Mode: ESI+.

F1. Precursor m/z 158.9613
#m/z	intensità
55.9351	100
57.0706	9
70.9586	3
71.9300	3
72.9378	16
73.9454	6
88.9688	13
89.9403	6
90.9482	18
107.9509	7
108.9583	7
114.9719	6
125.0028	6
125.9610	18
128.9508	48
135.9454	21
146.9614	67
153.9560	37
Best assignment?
Likely inorganic or metal-containing ion. Confidence 0.80. tR 3 s.

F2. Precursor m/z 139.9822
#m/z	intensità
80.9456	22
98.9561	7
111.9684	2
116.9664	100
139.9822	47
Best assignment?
Likely inorganic or metal-containing ion. Confidence 0.80. tR 8 s.

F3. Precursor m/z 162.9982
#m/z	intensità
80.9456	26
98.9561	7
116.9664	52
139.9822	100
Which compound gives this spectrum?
Likely inorganic or metal-containing ion. Confidence 0.80. tR 9 s.

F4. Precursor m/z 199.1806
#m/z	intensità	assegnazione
55.0550	4	C4H7+ loss of C7H16N2O
72.0451	6	C3H6NO+ loss of C8H17N
74.0970	100	C4H12N+ loss of C7H11NO
78.9977	3
83.0860	6	C6H11+ loss of C5H12N2O
97.0082	10
100.0761	30	C5H10NO+ loss of C6H13N
131.1353	2
147.0232	13
167.0312	4
173.0038	3
181.0466	5
188.9975	9
194.9433	3
199.1800	21	precursor
Which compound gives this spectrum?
Likely formula C11H22N2O ([M+H]+, ion C11H23N2O+). Likely class: Organic carbonic acids and derivatives. This scan alone may not settle the call. Confidence 0.91. tR 15 s.
Structure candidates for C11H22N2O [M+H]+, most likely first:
0.24 3-cyclohexyl-1,1-diethylurea, CCN(CC)C(=O)NC1CCCCC1
0.76 not listed

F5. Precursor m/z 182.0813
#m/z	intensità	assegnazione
97.0288	12	C5H5O2+ loss of C4H7NO
98.9759	5
116.9861	5
119.0492	7	C8H7O+ loss of CH5NO2
122.0602	22	C7H8NO+ loss of C2H4O2
123.0442	12	C7H7O2+ loss of C2H5NO
131.0186	5
136.0757	49	C8H10NO+ loss of CH2O2
146.0968	4
147.0442	6	C9H7O2+ loss of H2O + NH3
150.0549	19	C8H8NO2+ loss of CH4O
154.0351	7
159.0132	12
164.0709	24	C9H10NO2+ loss of H2O
164.1069	100
165.0545	9	C9H9O3+ loss of NH3
177.0073	4
182.0812	41	precursor
What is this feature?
Likely formula C9H11NO3 ([M+H]+, ion C9H12NO3+). Confidence 0.77. tR 17 s.

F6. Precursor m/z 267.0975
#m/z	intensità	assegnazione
69.0340	12	C4H5O+ loss of C8H10N2O4
73.0288	11	C3H5O2+ loss of C9H10N2O3
81.0342	9	C5H5O+ loss of C7H10N2O4
85.0287	11	C4H5O2+ loss of C8H10N2O3
97.0288	25	C5H5O2+ loss of C7H10N2O3
111.0443	10	C6H7O2+ loss of C6H8N2O3
120.0814	16	C8H10N+ loss of C4H5NO5
123.0554	100	C6H7N2O+ loss of C6H8O4
151.0367	80
166.9847	10
203.0792	41
208.0992	10
211.0866	9
221.1072	9
221.1361	10
223.0199	11
223.0866	41
249.1029	19
Which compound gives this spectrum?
Ion formula probably C12H15N2O5+. Confidence 0.84. tR 17 s.

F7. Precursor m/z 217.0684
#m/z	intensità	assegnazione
56.9655	2
72.0814	3
75.9359	3
93.9460	2
97.0286	2
116.9621	10
127.0388	1
134.9725	14
152.9833	1
174.9922	3
185.0420	47	C6H10NaO5+ loss of CH4O
188.9824	1
193.0022	4
199.0575	9	C7H12NaO5+ loss of H2O
217.0681	100	precursor
Best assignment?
Likely formula C7H14O6 ([M+Na]+, ion C7H14NaO6+). This scan alone may not settle the call. Confidence 0.92. tR 17 s.

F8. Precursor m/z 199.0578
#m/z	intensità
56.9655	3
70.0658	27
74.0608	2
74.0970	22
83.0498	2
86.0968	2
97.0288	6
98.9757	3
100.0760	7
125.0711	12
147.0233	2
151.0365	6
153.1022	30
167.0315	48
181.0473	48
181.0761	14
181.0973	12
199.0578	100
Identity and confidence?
Neutral losses: H2O to 181.0473, CH4O to 167.0315. By mass alone: 125.0711 C6H9N2O+. No confident formula. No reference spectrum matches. tR 17 s.

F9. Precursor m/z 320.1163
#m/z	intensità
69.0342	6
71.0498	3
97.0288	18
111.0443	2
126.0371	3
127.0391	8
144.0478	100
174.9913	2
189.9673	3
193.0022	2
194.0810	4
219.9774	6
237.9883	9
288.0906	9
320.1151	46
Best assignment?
Tentative formulas, best first: C13H22NO6S+, score 0.89. The first would be C13H21NO6S as [M+H]+. Under C13H22NO6S+: fragment formulas: 288.0906 C12H18NO5S+, 144.0478 C6H10NOS+, 127.0391 C6H7O3+, 97.0288 C5H5O2+, 69.0342 C4H5O+. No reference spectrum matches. tR 17 s.

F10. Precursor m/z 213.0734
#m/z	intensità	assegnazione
81.0342	2
84.9602	4
111.0445	4	C6H7O2+ loss of C2H7NaO3
125.0709	3
151.0366	7	C6H8NaO3+ loss of C2H6O2
181.0472	100	C7H10NaO4+ loss of CH4O
195.0921	31
213.0735	62	precursor
Identity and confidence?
Likely formula C8H14O5 ([M+Na]+, ion C8H14NaO5+). Confidence 0.90. tR 17 s.

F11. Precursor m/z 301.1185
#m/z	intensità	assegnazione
97.0288	3
124.0395	8	C6H6NO2+ loss of C10H11NO2
125.0430	6
174.9915	4
185.0709	11	C11H9N2O+ loss of C5H8O3
193.0021	4
211.0866	27	C13H11N2O+ loss of C3H6O3
213.0659	5	C12H9N2O2+ loss of C4H8O2
222.0787	3
223.0865	2
235.0866	6	C15H11N2O+ loss of CH6O3
239.0813	25	C14H11N2O2+ loss of C2H6O2
247.0865	8	C16H11N2O+ loss of 3 H2O
265.0971	7	C16H13N2O2+ loss of 2 H2O
283.1075	100	C16H15N2O3+ loss of H2O
301.1160	7	precursor
Which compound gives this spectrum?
[M+H]+ of C16H16N2O4; best candidate, uncertain: 3,4,5-trihydroxy-1-(9H-pyrido[3,4-b]indol-1-yl)pentan-1-one, O=C(CC(O)C(O)CO)c1nccc2c1[nH]c1ccccc12. Likely class: Harmala alkaloids. Confidence 0.63. tR 17 s.
Structure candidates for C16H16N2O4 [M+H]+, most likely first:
0.63 3,4,5-trihydroxy-1-(9H-pyrido[3,4-b]indol-1-yl)pentan-1-one, O=C(CC(O)C(O)CO)c1nccc2c1[nH]c1ccccc12
0.03 3,4,5-trihydroxy-2-(9H-pyrido[3,4-b]indol-1-yl)pentanal, O=CC(c1nccc2c1[nH]c1ccccc12)C(O)C(O)CO
0.34 not listed

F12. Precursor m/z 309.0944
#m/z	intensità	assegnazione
56.9653	2
84.9602	2
97.0287	3	C5H5O2+
98.9756	2
111.0444	4	C6H7O2+ loss of C7H11NaO5
151.0355	4
155.0017	2
167.0316	11	C6H8NaO4+ loss of C7H10O3
173.0119	2
176.9689	2
182.9958	3
188.9688	2
201.0071	6
219.0177	5
247.0572	3	C11H12NaO5+ loss of C2H6O2
277.0681	17	C12H14NaO6+ loss of CH4O
291.0833	3
309.0942	100	precursor
Identity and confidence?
Ion formula probably C13H18NaO7+. This scan alone may not settle the call. Confidence 0.84. tR 18 s.

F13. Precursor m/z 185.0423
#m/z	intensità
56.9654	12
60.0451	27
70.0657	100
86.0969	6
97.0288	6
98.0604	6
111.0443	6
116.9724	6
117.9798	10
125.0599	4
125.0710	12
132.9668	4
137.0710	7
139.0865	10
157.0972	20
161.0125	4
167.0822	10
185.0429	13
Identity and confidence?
No confident formula. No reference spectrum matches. tR 18 s.

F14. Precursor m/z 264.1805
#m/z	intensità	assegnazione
57.0706	9	C4H9+
61.0290	7	C2H5O2+
73.0290	14	C3H5O2+ loss of C9H21NO3
74.0970	100	C4H12N+ loss of C8H14O5
81.0339	7	C5H5O+ loss of C7H21NO4
83.0496	7	C5H7O+ loss of C7H19NO4
85.0289	12	C4H5O2+ loss of C8H21NO3
97.0288	19	C5H5O2+ loss of C7H21NO3
98.9758	8
111.0442	14	C6H7O2+ loss of C6H19NO3
127.0390	7	C6H7O3+ loss of C6H19NO2
161.0283	9
177.0070	8
189.0073	8
191.0388	10
201.0069	7
219.0172	9
246.1129	7
Best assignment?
Ion formula probably C12H26NO5+. Confidence 0.78. tR 18 s.

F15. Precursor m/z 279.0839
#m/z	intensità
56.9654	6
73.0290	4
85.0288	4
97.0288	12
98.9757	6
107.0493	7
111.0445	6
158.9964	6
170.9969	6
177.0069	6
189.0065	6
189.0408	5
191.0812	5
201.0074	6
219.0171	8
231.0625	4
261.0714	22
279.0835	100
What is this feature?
Ion formula probably C12H16NaO6+. This scan alone may not settle the call. tR 19 s.

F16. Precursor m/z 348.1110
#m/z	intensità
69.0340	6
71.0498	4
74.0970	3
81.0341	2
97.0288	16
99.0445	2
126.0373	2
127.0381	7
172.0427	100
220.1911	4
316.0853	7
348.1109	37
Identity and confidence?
Tentative formulas, best first: C14H22NO7S+, score 0.84. Under C14H22NO7S+: peaks explained: 316.0853 C13H18NO6S+, 172.0427 C7H10NO2S+, 97.0288 C5H5O2+, 71.0498 C4H7O+, 69.0340 C4H5O+. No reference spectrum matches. tR 19 s.

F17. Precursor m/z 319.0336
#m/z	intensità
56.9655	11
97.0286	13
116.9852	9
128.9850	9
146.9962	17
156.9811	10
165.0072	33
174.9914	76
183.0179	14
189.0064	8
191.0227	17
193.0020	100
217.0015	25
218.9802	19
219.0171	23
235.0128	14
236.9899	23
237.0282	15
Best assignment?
Likely metal adduct ion. Confidence 0.60. tR 19 s.

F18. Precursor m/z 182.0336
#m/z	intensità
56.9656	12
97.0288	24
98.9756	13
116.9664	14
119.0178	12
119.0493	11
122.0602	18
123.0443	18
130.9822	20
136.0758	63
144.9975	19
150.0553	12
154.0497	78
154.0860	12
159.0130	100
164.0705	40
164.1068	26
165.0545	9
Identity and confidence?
No confident formula. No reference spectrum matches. tR 19 s.

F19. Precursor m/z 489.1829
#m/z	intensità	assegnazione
82.0821	3
97.0287	3
97.1316	3
127.0385	3
137.0458	100	C5H5N4O+
167.8536	3
249.1712	3
253.1758	3
259.0818	3
281.0845	3
290.7135	3
313.1139	25
489.1801	13	precursor
What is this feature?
Likely formula C19H28N4O11 ([M+H]+, ion C19H29N4O11+). Confidence 0.82. tR 19 s.

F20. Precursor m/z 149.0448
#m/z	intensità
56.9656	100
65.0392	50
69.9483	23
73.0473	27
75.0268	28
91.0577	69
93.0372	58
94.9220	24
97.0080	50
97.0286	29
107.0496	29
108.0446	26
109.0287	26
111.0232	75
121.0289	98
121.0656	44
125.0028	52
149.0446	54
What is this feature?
By mass alone: 97.0286 C5H5O2+. No confident formula. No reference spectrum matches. tR 20 s.

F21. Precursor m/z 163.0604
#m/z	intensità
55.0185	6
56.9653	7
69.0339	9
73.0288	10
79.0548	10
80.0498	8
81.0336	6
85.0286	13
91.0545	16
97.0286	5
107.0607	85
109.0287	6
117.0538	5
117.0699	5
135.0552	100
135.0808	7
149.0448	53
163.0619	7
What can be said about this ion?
Likely siloxane background ion. This scan alone may not settle the call. Confidence 0.93. tR 20 s.

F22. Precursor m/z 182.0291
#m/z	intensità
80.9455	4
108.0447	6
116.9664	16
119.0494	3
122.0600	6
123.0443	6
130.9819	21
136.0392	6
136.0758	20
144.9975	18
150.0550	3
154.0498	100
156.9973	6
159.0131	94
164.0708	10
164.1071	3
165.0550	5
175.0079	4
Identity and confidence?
Likely inorganic or metal-containing ion. This scan alone may not settle the call. Confidence 0.78. tR 20 s.

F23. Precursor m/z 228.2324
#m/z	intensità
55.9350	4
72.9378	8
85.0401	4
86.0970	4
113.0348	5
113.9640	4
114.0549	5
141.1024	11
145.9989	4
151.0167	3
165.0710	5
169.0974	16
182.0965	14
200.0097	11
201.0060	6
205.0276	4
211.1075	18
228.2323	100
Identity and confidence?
Ion formula probably C14H30NO+. This scan alone may not settle the call. tR 21 s.

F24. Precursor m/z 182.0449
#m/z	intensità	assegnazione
108.0446	7	C6H6NO+ loss of C2H2O3
116.9664	7
122.0601	3
123.0443	3
130.9819	9
136.0393	6	C7H6NO2+ loss of CH2O2
136.0757	10
144.9975	7
150.0545	3
154.0498	100	C7H8NO3+ loss of CO
156.9977	4
159.0131	44
164.0708	8
164.1062	2
182.0448	48	precursor
Which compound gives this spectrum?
Likely formula C8H7NO4 ([M+H]+, ion C8H8NO4+). Confidence 0.81. tR 22 s.

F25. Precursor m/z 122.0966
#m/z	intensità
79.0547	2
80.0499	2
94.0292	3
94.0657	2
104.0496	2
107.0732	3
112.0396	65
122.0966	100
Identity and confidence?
The ion is C8H12N+. tR 22 s.

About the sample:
The study covers: Botrytis cinerea, Bacillus subtilis
Instrument: Q Exactive HF
Study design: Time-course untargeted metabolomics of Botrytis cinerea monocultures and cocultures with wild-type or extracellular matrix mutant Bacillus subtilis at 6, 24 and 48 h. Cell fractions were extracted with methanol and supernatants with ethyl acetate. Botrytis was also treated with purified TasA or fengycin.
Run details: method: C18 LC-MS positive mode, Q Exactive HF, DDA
Dataset: Botrytis-Bacillus - Interaction
Tags: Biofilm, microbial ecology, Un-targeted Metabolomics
